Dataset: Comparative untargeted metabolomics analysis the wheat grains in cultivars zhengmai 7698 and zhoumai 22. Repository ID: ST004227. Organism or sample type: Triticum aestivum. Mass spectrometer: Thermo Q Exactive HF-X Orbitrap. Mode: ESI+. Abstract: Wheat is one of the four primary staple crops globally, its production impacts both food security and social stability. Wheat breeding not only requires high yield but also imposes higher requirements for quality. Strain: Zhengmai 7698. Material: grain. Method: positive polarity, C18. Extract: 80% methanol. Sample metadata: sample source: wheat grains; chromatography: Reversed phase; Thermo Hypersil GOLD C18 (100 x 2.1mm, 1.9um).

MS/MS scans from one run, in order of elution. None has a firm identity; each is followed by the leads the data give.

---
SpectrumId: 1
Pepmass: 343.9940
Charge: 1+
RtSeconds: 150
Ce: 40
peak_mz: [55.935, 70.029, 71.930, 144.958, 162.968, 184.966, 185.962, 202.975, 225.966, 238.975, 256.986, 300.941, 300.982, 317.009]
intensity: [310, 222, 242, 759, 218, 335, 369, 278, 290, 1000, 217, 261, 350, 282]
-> Reads as inorganic or metal-containing ion.

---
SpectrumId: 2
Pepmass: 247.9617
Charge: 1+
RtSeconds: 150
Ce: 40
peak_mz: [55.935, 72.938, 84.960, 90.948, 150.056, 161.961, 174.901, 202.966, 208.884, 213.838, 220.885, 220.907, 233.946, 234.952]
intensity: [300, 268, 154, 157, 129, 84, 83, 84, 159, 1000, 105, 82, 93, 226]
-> Reads as inorganic or metal-containing ion.

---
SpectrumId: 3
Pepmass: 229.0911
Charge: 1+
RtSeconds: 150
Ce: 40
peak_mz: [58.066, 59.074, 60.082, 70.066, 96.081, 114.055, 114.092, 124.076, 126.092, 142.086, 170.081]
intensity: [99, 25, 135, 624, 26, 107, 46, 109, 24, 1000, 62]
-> Formula: undetermined. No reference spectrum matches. The spectrum may be mixed.

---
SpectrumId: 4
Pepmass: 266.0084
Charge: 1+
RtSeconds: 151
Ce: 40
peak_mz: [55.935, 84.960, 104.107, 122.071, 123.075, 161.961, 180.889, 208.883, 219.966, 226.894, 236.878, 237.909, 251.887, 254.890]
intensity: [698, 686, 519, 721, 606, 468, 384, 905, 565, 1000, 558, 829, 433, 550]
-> Reads as inorganic or metal-containing ion. The spectrum may be mixed.

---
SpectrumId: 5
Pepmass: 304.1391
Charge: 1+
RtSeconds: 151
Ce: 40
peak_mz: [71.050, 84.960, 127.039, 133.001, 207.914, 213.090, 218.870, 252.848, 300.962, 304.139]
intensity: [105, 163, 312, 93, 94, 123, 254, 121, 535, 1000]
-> Small ions: 127.039 C6H7O3+, 71.050 C4H7O+. Formula: undetermined. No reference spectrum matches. The spectrum may be mixed.

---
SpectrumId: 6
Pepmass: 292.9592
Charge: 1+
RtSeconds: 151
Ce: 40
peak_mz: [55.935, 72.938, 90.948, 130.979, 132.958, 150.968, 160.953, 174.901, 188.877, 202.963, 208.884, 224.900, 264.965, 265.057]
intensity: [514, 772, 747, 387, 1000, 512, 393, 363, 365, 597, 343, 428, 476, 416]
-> Reads as inorganic or metal-containing ion. The spectrum may be mixed.

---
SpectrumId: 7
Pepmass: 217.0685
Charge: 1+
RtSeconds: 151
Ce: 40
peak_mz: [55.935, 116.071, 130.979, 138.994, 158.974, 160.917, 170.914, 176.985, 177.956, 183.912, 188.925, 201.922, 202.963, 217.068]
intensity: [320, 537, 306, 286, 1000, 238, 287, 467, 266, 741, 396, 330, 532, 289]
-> Reads as inorganic or metal-containing ion. The spectrum may be mixed.

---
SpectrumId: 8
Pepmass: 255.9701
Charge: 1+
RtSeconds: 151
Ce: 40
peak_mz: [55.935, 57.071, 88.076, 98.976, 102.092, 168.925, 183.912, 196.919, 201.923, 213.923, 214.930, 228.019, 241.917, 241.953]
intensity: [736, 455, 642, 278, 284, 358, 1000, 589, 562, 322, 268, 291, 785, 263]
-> Reads as inorganic or metal-containing ion. The spectrum may be mixed.

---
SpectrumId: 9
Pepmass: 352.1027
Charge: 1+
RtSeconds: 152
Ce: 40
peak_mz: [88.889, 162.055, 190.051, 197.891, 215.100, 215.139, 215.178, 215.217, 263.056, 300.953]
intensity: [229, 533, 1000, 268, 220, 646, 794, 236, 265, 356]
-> Ion formula probably C16H18NO8+. Much of the strong signal is not assigned to this ion.

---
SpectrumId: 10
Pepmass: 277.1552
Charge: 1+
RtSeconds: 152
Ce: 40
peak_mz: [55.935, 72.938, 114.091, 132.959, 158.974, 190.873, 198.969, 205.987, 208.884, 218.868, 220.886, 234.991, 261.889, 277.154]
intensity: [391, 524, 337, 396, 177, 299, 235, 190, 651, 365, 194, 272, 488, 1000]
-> Reads as inorganic or metal-containing ion. The spectrum may be mixed.

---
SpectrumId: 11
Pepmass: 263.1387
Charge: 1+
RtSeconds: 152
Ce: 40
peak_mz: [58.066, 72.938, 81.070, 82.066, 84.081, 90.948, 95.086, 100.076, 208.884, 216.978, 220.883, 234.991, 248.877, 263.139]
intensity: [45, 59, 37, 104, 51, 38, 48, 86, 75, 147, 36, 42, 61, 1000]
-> Ion formula probably C14H19N2O3+. This spectrum alone may not be enough to confirm it. The spectrum may be mixed.

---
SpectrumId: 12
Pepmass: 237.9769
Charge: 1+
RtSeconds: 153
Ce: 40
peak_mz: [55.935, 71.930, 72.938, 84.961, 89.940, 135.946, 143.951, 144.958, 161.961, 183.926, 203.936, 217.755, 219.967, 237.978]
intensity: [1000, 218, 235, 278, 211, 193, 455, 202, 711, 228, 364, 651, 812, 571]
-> Reads as inorganic or metal-containing ion. The spectrum may be mixed.

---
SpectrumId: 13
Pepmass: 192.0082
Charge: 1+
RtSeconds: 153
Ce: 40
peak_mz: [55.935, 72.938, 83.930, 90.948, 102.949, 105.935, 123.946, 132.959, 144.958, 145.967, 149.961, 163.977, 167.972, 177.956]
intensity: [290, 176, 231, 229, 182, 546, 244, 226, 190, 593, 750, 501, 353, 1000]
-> Reads as inorganic or metal-containing ion. The spectrum may be mixed.

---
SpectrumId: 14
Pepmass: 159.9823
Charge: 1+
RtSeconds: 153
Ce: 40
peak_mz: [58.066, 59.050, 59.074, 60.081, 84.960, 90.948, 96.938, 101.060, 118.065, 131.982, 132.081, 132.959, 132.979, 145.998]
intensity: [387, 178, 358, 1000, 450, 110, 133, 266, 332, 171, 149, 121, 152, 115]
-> Formula: undetermined. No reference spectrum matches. The spectrum may be mixed.

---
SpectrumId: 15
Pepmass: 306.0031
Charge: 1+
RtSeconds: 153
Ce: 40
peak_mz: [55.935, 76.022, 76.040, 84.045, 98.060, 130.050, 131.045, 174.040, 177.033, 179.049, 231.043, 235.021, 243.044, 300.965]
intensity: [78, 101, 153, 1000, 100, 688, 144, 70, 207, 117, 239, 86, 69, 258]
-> Reads as inorganic or metal-containing ion. A better scan would help confirm this. The spectrum may be mixed.
